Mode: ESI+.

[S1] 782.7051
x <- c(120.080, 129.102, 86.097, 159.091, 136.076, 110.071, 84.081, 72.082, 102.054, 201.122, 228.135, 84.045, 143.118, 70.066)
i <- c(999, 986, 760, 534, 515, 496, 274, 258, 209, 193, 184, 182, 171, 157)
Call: Fragments with one fitting formula: 143.118 C7H15N2O+, 136.076 C8H10NO+, 110.071 C5H8N3+, 102.054 C4H8NO2+, 86.097 C5H12N+, 84.045 C4H6NO+. Observed at 5.3 min.

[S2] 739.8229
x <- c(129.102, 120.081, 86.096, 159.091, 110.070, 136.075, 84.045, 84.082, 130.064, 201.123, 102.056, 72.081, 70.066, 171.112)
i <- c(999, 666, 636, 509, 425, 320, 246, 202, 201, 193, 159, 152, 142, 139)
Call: Fragments with one fitting formula: 136.075 C8H10NO+, 130.064 C9H8N+, 110.070 C5H8N3+, 86.096 C5H12N+. Observed at 5.3 min.

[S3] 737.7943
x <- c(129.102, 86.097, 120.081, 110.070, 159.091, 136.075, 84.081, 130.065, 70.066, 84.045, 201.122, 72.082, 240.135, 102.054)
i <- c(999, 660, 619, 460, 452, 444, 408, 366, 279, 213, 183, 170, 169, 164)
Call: Fragments with one fitting formula: 130.065 C9H8N+, 110.070 C5H8N3+, 102.054 C4H8NO2+. Observed at 5.3 min.

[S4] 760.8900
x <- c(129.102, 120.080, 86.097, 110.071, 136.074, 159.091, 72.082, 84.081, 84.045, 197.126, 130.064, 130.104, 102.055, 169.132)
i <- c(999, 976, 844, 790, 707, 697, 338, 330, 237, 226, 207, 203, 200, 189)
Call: Fragments with one fitting formula: 130.064 C9H8N+, 110.071 C5H8N3+, 102.055 C4H8NO2+, 84.045 C4H6NO+. Observed at 5.3 min.

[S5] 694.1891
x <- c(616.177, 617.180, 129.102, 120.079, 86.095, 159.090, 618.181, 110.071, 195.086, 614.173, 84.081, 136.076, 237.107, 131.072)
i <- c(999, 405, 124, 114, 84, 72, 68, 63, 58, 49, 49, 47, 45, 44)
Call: Fragments with one fitting formula: 110.071 C5H8N3+. Observed at 5.6 min.

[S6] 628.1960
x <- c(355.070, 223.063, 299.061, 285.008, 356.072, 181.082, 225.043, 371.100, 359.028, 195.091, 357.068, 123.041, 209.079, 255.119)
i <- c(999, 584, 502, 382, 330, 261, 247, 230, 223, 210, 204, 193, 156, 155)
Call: Likely siloxane background ion. Confidence 0.95. Observed at 9.0 min.

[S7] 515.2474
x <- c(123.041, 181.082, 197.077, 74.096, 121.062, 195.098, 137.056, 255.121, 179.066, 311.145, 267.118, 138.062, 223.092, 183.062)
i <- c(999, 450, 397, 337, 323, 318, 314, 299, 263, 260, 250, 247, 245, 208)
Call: Fragments with one fitting formula: 74.096 C4H12N+. Observed at 11.0 min.

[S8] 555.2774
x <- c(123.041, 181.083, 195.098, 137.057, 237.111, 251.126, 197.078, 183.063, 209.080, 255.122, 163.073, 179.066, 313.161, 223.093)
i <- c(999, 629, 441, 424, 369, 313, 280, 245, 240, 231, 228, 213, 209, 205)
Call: Not annotated. Observed at 11.1 min.

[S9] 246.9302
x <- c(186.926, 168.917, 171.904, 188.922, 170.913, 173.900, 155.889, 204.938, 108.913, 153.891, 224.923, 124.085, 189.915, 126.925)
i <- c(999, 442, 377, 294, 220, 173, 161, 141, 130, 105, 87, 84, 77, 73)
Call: Likely inorganic or metal-containing ion. Confidence 0.80. Observed at 12.4 min.

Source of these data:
Source: Rattus sp.
Instrument: maXis
Preparation in this study: C18 reversed-phase UHPLC with Bruker maXis Impact, positive polarity LC-MS/MS.
Extract: dilution 1X
Material: pelvic floor muscle
Data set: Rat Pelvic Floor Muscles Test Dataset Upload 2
